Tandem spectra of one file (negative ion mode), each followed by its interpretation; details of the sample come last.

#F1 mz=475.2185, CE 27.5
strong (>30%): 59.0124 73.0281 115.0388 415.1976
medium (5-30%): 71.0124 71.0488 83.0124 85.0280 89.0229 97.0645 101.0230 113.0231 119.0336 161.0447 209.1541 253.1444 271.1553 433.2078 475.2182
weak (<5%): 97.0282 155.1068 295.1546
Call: Composition C22H35O11-; not identified further.

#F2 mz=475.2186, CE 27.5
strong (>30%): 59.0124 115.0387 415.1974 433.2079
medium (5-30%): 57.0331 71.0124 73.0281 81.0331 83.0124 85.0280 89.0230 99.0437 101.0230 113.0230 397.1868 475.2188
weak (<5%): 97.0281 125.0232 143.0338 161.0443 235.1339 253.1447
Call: Composition C22H35O11-; not identified further.

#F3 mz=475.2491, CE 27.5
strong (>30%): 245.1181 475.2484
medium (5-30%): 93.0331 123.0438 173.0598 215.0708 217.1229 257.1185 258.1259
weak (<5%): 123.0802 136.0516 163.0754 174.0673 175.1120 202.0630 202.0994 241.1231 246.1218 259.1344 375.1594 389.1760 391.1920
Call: Ion formula probably C30H35O5-. Estimated probability 0.83.
Fragment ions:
  215.0708 C13H11O3-
  217.1229 C14H17O2-
  245.1181 C15H17O3-
  257.1185 C16H17O3-
  258.1259 C16H18O3-•
  475.2484 C30H35O5- precursor

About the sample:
Organism listed for the study: Ginkgo biloba
MS platform: Q Exactive
Project: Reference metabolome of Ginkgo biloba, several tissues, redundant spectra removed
